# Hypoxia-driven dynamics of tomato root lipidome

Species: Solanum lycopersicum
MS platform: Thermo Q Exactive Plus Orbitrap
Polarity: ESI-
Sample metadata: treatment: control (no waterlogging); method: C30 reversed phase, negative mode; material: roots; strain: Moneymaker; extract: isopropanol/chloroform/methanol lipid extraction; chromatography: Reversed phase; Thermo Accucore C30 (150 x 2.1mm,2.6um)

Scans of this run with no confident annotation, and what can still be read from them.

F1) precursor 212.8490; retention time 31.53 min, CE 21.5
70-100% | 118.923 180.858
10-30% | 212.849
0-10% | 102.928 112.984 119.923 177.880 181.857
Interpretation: Likely inorganic or metal-containing ion. (p = 0.80) The spectrum may be mixed.

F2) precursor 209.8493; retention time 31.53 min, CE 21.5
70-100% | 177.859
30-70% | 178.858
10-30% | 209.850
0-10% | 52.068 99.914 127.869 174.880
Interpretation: Likely inorganic or metal-containing ion. (p = 0.80)

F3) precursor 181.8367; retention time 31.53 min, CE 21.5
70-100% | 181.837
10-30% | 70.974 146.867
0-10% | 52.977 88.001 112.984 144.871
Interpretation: Likely inorganic or metal-containing ion. (p = 0.80)

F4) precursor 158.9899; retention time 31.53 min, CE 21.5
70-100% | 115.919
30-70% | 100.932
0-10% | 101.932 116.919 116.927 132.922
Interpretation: Likely inorganic or metal-containing ion. (p = 0.80) The spectrum may be mixed.

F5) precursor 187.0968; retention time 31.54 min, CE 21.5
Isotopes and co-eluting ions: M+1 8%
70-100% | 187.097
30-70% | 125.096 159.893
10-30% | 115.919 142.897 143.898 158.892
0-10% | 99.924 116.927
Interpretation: Likely inorganic or metal-containing ion. A better scan would help confirm this. (p = 0.78)

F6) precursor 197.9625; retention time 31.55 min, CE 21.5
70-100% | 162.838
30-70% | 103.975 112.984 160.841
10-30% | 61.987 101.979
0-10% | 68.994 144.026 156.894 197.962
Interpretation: Likely inorganic or metal-containing ion. (p = 0.80) The spectrum may be mixed.

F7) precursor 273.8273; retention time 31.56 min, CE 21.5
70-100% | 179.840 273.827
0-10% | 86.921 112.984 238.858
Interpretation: Likely inorganic or metal-containing ion. A better scan would help confirm this. (p = 0.78)

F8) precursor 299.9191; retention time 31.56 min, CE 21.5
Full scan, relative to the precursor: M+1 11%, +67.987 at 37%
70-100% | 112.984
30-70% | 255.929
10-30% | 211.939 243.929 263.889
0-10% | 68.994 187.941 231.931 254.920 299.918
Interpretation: Likely inorganic or metal-containing ion. (p = 0.80)

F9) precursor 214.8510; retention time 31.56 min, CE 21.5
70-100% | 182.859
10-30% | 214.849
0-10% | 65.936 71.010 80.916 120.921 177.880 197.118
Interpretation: Likely inorganic or metal-containing ion. A better scan would help confirm this. (p = 0.78) The spectrum may be mixed.

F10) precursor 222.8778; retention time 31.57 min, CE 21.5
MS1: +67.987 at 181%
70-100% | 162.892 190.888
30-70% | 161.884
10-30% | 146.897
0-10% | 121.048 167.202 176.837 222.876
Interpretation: Likely inorganic or metal-containing ion. (p = 0.80)

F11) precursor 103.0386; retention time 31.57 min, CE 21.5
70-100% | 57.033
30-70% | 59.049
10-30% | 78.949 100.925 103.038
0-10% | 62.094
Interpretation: Mass differences fit CO2 to 59.049, CH2O2 to 57.033.

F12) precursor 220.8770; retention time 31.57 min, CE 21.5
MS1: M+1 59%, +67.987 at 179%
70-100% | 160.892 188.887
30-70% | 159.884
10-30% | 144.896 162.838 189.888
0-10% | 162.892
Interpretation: Likely inorganic or metal-containing ion. (p = 0.80)

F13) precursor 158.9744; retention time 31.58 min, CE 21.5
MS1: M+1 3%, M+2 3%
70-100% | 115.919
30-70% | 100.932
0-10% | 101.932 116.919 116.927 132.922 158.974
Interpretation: Likely inorganic or metal-containing ion. (p = 0.80)

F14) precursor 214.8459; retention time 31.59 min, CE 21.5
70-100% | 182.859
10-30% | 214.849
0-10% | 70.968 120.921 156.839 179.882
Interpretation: Likely inorganic or metal-containing ion. A better scan would help confirm this. (p = 0.78) The spectrum may be mixed.

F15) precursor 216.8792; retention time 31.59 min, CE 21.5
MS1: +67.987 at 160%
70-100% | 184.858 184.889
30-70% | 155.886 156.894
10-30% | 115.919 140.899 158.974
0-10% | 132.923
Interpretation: Likely inorganic or metal-containing ion. (p = 0.80)

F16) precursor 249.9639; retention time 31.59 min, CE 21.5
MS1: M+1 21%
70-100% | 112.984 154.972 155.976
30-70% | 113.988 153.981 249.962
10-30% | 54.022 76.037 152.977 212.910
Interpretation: Likely inorganic or metal-containing ion. (p = 0.80)

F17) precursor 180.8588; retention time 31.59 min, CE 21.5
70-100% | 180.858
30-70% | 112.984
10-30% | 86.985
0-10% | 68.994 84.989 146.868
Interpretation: Likely inorganic or metal-containing ion. (p = 0.80) The spectrum may be mixed.

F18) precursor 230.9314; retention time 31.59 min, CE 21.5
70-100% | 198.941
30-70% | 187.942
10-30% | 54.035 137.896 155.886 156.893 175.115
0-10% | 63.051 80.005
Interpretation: Likely inorganic or metal-containing ion. (p = 0.80)

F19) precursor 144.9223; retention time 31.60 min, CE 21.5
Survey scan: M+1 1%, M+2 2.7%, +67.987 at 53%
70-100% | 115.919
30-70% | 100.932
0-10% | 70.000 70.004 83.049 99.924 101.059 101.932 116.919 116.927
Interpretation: Likely inorganic or metal-containing ion. (p = 0.80)

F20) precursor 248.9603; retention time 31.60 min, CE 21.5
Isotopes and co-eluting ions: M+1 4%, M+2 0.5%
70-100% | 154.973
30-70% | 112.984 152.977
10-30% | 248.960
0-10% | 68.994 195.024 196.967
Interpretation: Likely inorganic or metal-containing ion. (p = 0.80)

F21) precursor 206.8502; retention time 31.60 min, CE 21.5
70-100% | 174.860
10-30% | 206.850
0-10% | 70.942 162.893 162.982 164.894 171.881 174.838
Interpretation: Likely inorganic or metal-containing ion. (p = 0.80)

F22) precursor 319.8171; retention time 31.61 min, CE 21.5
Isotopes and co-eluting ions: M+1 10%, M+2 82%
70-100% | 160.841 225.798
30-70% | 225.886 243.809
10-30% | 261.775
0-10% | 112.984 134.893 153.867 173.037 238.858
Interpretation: Likely inorganic or metal-containing ion. (p = 0.80)

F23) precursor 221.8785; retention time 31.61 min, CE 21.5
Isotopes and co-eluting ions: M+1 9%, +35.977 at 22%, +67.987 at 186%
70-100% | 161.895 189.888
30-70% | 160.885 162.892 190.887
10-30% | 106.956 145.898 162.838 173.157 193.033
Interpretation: Likely inorganic or metal-containing ion. (p = 0.80)

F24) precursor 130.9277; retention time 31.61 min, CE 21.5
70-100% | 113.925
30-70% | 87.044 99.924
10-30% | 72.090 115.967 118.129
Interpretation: Likely inorganic or metal-containing ion. (p = 0.80) The spectrum may be mixed.

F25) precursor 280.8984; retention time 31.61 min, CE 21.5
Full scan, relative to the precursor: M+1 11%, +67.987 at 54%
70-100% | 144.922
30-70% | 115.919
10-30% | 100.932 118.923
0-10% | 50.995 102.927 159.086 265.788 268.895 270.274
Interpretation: Likely inorganic or metal-containing ion. (p = 0.80)

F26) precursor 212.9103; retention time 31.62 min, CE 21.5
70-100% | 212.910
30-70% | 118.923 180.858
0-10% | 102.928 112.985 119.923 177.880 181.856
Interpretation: Likely inorganic or metal-containing ion. (p = 0.80)

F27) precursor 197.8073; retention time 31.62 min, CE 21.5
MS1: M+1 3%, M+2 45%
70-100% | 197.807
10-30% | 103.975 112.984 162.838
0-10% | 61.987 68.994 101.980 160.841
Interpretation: Likely inorganic or metal-containing ion. (p = 0.80)

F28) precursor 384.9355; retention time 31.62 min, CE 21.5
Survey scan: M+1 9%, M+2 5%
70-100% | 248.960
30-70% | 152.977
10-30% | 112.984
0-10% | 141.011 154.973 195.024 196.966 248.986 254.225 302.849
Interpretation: Likely inorganic or metal-containing ion. (p = 0.80)

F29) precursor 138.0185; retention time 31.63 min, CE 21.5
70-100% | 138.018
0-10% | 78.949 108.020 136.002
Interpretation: Likely inorganic or metal-containing ion. A better scan would help confirm this. (p = 0.78)

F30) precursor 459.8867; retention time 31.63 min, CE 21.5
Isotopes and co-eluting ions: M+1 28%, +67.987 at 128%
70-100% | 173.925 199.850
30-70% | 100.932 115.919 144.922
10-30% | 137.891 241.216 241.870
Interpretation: Likely inorganic or metal-containing ion. (p = 0.80)
